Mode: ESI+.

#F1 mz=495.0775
strong (> 30 %) | 319.0462 [C15H11O8+]
medium (10–30 %) | 313.0706 [C17H13O6+]	320.0483
weak (≤ 10 %) | 85.0307	137.0231 [C7H5O3+]	139.0392	155.0338	303.0154	314.0738	321.0530
Result: Tentatively Myricetin 3-glucuronide, O=C(O)C1OC(Oc2c(-c3cc(O)c(O)c(O)c3)oc3cc(O)cc(O)c3c2=O)C(O)C(O)C1O or a related isomer (C21H18O14, [M+H]+). Class: Flavonoids. (p = 0.51). RT 3.3 min.
Structure candidates for C21H18O14 [M+H]+, most likely first: Myricetin 3-glucuronide, O=C(O)C1OC(Oc2c(-c3cc(O)c(O)c(O)c3)oc3cc(O)cc(O)c3c2=O)C(O)C(O)C1O (0.13) | something else (0.87)

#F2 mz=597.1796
strong (> 30 %) | 421.1484 [C19H26NaO9+]	435.1270 [C19H24NaO10+]	597.1793 [C25H34NaO15+ (precursor)]
medium (10–30 %) | 199.0212 [C6H8NaO6+]	259.0957 [C13H16NaO4+]	436.1290
weak (≤ 10 %) | 181.0506 [C9H9O4+]	185.0455 [C8H9O5+]	393.1534 [C18H26NaO8+]	422.1511
Result: C25H34NaO15+; most likely C25H34O15 as [M+Na]+. No structure assigned. (p = 0.88). RT 4.2 min.

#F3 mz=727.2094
strong (> 30 %) | 153.0190 [C7H5O4+]
medium (10–30 %) | 171.0288 [C7H7O5+]	181.0504 [C9H9O4+]	237.1129 [C13H17O4+]	297.0615 [C13H13O8+]	315.0723 [C13H15O9+]	395.1344 [C19H23O9+]
weak (≤ 10 %) | 127.0393 [C6H7O3+]	154.0224	413.1438
Result: Ion formula probably C32H39O19+. (p = 0.57). RT 4.4 min.

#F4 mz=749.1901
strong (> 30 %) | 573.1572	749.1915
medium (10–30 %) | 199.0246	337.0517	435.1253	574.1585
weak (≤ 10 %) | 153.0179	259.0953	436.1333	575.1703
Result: Ion formula probably C32H38NaO19+. RT 4.4 min.

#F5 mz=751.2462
strong (> 30 %) | 177.0558 [C10H9O3+]
medium (10–30 %) | 145.0282 [C9H5O2+]	178.0603
weak (≤ 10 %) | 117.0331	149.0547	179.0623	181.0481	182.0587
Result: Ion formula probably C35H43O18+. (p = 0.61). RT 5.0 min.

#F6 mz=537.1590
strong (> 30 %) | 153.0193 [C7H5O4+]
medium (10–30 %) | 181.0504 [C9H9O4+]	223.0986 [C12H15O4+]	297.0605 [C13H13O8+]
weak (≤ 10 %) | 127.0373	145.0516	154.0240	171.0299 [C7H7O5+]	182.0540	315.0717 [C13H15O9+]
Result: C25H29O13+; most likely C25H28O13 as [M+H]+. No structure assigned. Class: Organooxygen compounds. (p = 0.90). RT 4.7 min.
Structure candidates for C25H28O13 [M+H]+, most likely first: Cc1c(O)c2c(c(C)c1OC1OC(COC(=O)c3cc(O)c(O)c(O)c3)C(O)C(O)C1O)OC(C)CC2=O (in silico) (0.11) | something else (0.89)

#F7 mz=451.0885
strong (> 30 %) | 319.0455 [C15H11O8+]
medium (10–30 %) | 287.0561 [C15H11O6+]	320.0485
weak (≤ 10 %) | 73.0306	169.0155	288.0587	321.0510
Result: Tentatively Myricetin-3-O-xyloside, O=c1c(OC2OCC(O)C(O)C2O)c(-c2cc(O)c(O)c(O)c2)oc2cc(O)cc(O)c12 or a related isomer (C20H18O12, [M+H]+). Class: Flavonoids. (p = 0.65). RT 3.4 min.

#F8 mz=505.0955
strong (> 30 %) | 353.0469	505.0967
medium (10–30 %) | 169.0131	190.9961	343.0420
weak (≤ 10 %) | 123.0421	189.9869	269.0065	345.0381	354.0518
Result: The ion is C21H22NaO13+. This ion alone may not settle the call. RT 2.8 min.

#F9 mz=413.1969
strong (> 30 %) | 195.0293 [C9H7O5+]
medium (10–30 %) | 219.1015 [C13H15O3+]	237.0761 [C12H13O5+]	237.1123 [C13H17O4+]
weak (≤ 10 %) | 153.0549 [C8H9O3+]	167.0347 [C8H7O4+]	177.1272	193.0147	196.0341	220.1043
Result: Ion formula probably C24H29O6+. (p = 0.51). RT 7.1 min.

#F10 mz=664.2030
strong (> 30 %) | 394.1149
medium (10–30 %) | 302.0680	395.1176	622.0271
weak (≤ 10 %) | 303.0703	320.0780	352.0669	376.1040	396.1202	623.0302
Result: Ranked ion formulas (unconfirmed): C34H34NO13+ (score 0.21, explains 84%). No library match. RT 6.6 min.

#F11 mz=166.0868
strong (> 30 %) | 103.0552 [C8H7+ (loss of CH5NO2)]	120.0817 [C8H10N+ (loss of CH2O2)]
medium (10–30 %) | 105.0451	121.0859
weak (≤ 10 %) | 91.0557	93.0717	95.0507	103.0296	104.0548	107.0506 [C7H7O+ (loss of C2H5NO)]
Result: C9H12NO2+; most likely C9H11NO2 as [M+H]+. No structure assigned. This scan alone may not settle the call. (p = 0.82). RT 0.5 min.
Structure candidates for C9H11NO2 [M+H]+, most likely first: Phenylalanine, NC(Cc1ccccc1)C(=O)O (0.24) | something else (0.76)

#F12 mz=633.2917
strong (> 30 %) | 337.1193 [C19H17N2O4+]	338.1251 [C16H20NO7+]	339.1350 [C19H19N2O4+]	371.1601 [C20H23N2O5+]	478.1982 [C26H28N3O6+]	601.2664 [C33H37N4O7+ (loss of CH4O)]
medium (10–30 %) | 340.1384	369.1451 [C20H21N2O5+]	460.1874 [C26H26N3O5+]	479.2024
Result: Tentatively C=CC1=C(C)C(Cc2[nH]c(C3c4[nH]c(CC5NC(=O)C(C)=C5CCO)c(C)c4C(=O)C3C(=O)OC)c(CCC(=O)O)c2C)NC1=O (C34H40N4O8, [M+H]+). Class: Tetrapyrroles and derivatives. (p = 0.66). RT 4.8 min.
Structure candidates for C34H40N4O8 [M+H]+, most likely first: C=CC1=C(C)C(Cc2[nH]c(C3c4[nH]c(CC5NC(=O)C(C)=C5CCO)c(C)c4C(=O)C3C(=O)OC)c(CCC(=O)O)c2C)NC1=O (0.66) | something else (0.34)

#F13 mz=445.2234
strong (> 30 %) | 195.0289 [C9H7O5+]
medium (10–30 %) | 196.0330	205.0869 [C12H13O3+]	223.0969 [C12H15O4+]
weak (≤ 10 %) | 133.1069	147.1154	177.1253	221.1880	251.0930 [C13H15O5+]	275.0973
Result: Ion formula probably C25H33O7+. (p = 0.51). RT 6.6 min.

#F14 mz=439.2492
strong (> 30 %) | 195.0293 [C9H7O5+]
medium (10–30 %) | 196.0354	237.0762 [C12H13O5+]	437.1917
weak (≤ 10 %) | 133.1019 [C10H13+]	223.0969 [C12H15O4+]	233.0475	237.1140 [C13H17O4+]	261.0797
Result: Ion formula probably C27H35O5+. (p = 0.85). RT 6.3 min.

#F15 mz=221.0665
strong (> 30 %) | 115.0396 [C5H7O3+]	125.0230 [C6H5O3+ (loss of C2H8O4)]
medium (10–30 %) | 97.0295 [C5H5O2+]	153.0218
weak (≤ 10 %) | 87.0461	116.0483	139.0380	143.0324	157.0506 [C7H9O4+ (loss of CH2O2 + H2O)]	171.0290 [C7H7O5+ (loss of CH6O2)]
Result: C8H13O7+; most likely C8H12O7 as [M+H]+. No structure assigned. Class: Carboxylic acids and derivatives. This scan alone may not settle the call. (p = 0.92). RT 0.7 min.
Structure candidates for C8H12O7 [M+H]+, most likely first: 2-(2-ethoxy-2-oxoethyl)-2-hydroxybutanedioic acid, CCOC(=O)CC(O)(CC(=O)O)C(=O)O (0.10) | something else (0.90)

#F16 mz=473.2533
strong (> 30 %) | 195.0288 [C9H7O5+]	237.0770 [C12H13O5+]
medium (10–30 %) | 196.0310	237.1085
weak (≤ 10 %) | 121.1042	163.1145	163.1487 [C12H19+]	181.0518	238.1211
Result: Ion formula probably C27H37O7+. (p = 0.80). RT 7.0 min.

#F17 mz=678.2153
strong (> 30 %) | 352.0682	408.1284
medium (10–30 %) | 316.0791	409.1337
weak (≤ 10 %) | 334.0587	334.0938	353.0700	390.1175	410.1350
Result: Ranked ion formulas (unconfirmed): C30H36N3O15+ (score 0.17, explains 100%). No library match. RT 6.8 min.

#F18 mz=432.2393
strong (> 30 %) | 119.0865 [C9H11+]	135.0807 [C9H11O+]	195.0293 [C9H7O5+]	237.0769 [C12H13O5+]
medium (10–30 %) | 196.0342
weak (≤ 10 %) | 107.0863 [C8H11+]	120.0869	177.1275 [C12H17O+]	219.1045	238.0786
Result: Ion formula probably C24H34NO6+. (p = 0.73). RT 6.3 min.
Structure candidates for C24H30O6 [M+NH4]+, most likely first: CC(=O)Oc1c(OCC=C(C)CCC=C(C)C)c2ccc(OC(C)C)cc2oc1=O (0.06) | CC(=O)Oc1c(OCC=C(C)CCC=C(C)C)c2c(OC(C)C)cccc2oc1=O (0.06) | CC(=O)Oc1c(OCC=C(C)CCC=C(C)C)c2cccc(OC(C)C)c2oc1=O (0.05) | CC(=O)Oc1c(OC(C)C)c(=O)oc2c(OCC=C(C)CCC=C(C)C)cccc12 (0.05) | CC(=O)Oc1cccc2oc(=O)c(OC(C)C)c(OCC=C(C)CCC=C(C)C)c12 (0.05) | something else (0.73)

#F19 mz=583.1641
strong (> 30 %) | 199.0221 [C6H8NaO6+]	407.1322 [C18H24NaO9+]	421.1109 [C18H22NaO10+]	583.1628 [C24H32NaO15+ (precursor)]
medium (10–30 %) | 245.0800 [C12H14NaO4+]	422.1174
weak (≤ 10 %) | 181.0486 [C7H10NaO4+]	185.0422 [C6H10NaO5+]	408.1344	423.0973
Result: C24H32NaO15+; most likely C24H32O15 as [M+Na]+. No structure assigned. (p = 0.87). RT 4.0 min.

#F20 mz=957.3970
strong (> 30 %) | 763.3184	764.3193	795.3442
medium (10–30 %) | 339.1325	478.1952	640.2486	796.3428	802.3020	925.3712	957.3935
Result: Mass differences fit CH4O to 925.3712, C6H10O5 to 795.3442. No confident formula. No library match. RT 4.3 min.

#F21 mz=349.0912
strong (> 30 %) | 153.0554 [C8H9O3+]	185.0823 [C9H13O4+]
medium (10–30 %) | 125.0613 [C7H9O2+]	154.0623 [C8H10O3+•]	170.0564	186.0855
weak (≤ 10 %) | 139.0449	155.0666	187.0425
Result: Tentatively Coumaroyl Hexoside, O=C(C=Cc1ccc(O)cc1)OC1OC(CO)C(O)C(O)C1O or a related isomer (C15H18O8, [M+Na]+). This ion alone may not settle the call. (p = 0.53). RT 2.3 min.

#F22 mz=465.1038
strong (> 30 %) | 149.0245 [C8H5O3+]	231.0655 [C13H11O4+]	241.0508 [C14H9O4+]	259.0620 [C14H11O5+]	301.1256	463.1790
medium (10–30 %) | 85.0292 [C4H5O2+]	127.0405 [C6H7O3+]	260.0659	285.0407 [C15H9O6+]
Result: Ion formula probably C21H21O12+. (p = 0.82). RT 3.6 min.

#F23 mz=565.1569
strong (> 30 %) | 153.0192 [C7H5O4+]	181.0512 [C9H9O4+]
medium (10–30 %) | 154.0230
weak (≤ 10 %) | 182.0544	237.1108	562.3262
Result: Ion formula probably C26H29O14+. (p = 0.89). RT 4.5 min.

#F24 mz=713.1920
strong (> 30 %) | 153.0190 [C7H5O4+]
medium (10–30 %) | 171.0295 [C7H7O5+]	223.0971 [C12H15O4+]	297.0609 [C13H13O8+]	315.0718 [C13H15O9+]	381.1190 [C18H21O9+]
weak (≤ 10 %) | 127.0393	154.0220	181.0503 [C9H9O4+]	399.1291 [C18H23O10+]
Result: Ion formula probably C31H37O19+. (p = 0.72). RT 4.1 min.

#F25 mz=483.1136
strong (> 30 %) | 123.0447 [C7H7O2+]	165.0188 [C8H5O4+]	169.0141 [C7H5O5+]	257.0450 [C14H9O5+]	275.0556 [C14H11O6+]	303.0509 [C15H11O7+]	321.0616 [C15H13O8+]
medium (10–30 %) | 179.0335	211.0247 [C9H7O6+]	247.0615 [C13H11O5+]
Result: Tentatively O=C1c2c(cc(O)c(OC3OC(CO)C(O)C(O)C3O)c2O)OC(c2ccc(O)c(O)c2)C1O or a related isomer (C21H22O13, [M+H]+). Class: Flavonoids. (p = 0.52). RT 2.9 min.

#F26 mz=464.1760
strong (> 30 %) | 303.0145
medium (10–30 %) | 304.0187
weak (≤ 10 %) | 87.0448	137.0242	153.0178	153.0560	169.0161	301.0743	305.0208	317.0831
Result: Ion formula probably C19H30NO12+. This ion alone may not settle the call. Some main peaks are unassigned, so the spectrum may be mixed. RT 3.4 min.

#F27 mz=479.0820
strong (> 30 %) | 303.0508 [C15H11O7+]	319.0454 [C15H11O8+]
medium (10–30 %) | 320.0511
weak (≤ 10 %) | 153.0173	304.0573	319.1095
Result: Tentatively Quercetin-3-O-glucuronide, O=C(O)C1OC(Oc2c(-c3ccc(O)c(O)c3)oc3cc(O)cc(O)c3c2=O)C(O)C(O)C1O or a related isomer (C21H18O13, [M+H]+). Class: Flavonoids. (p = 0.53). RT 3.5 min.

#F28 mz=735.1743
strong (> 30 %) | 559.1427 [C25H28NaO13+]	735.1735 [C31H36NaO19+ (precursor)]
medium (10–30 %) | 153.0186 [C7H5O4+]	245.0822 [C14H13O4+]	337.0537 [C13H14NaO9+]	421.1130	560.1473
weak (≤ 10 %) | 154.0205	199.0232 [C6H8NaO6+]	531.1472 [C24H28NaO12+]
Result: Ion formula probably C31H36NaO19+. (p = 0.56). RT 4.2 min.

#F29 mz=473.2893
strong (> 30 %) | 237.1128 [C13H17O4+]
medium (10–30 %) | 153.0547 [C8H9O3+]	195.0289 [C9H7O5+]	219.1015 [C13H15O3+]	238.1166
weak (≤ 10 %) | 147.1172 [C11H15+]	196.0313	201.1661	251.0904	407.3271
Result: Ion formula probably C28H41O6+. (p = 0.51). RT 7.1 min.

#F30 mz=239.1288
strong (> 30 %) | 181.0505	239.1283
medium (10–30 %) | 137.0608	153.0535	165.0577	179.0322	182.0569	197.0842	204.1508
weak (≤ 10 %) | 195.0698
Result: Low-mass fragments fit 137.0608 C8H9O2+. Ranked ion formulas (unconfirmed): C13H19O4+ (score 0.16, explains 36%). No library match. RT 5.2 min.

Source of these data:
Source given for the study: food metagenome
Acquired on: maXis
Preparation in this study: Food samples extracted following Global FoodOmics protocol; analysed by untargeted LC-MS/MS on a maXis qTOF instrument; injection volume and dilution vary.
Material: strawberry guava
Method: dilution 1x
Title: GFOP - subsets - Qemistree
Keywords: food, global foodomics
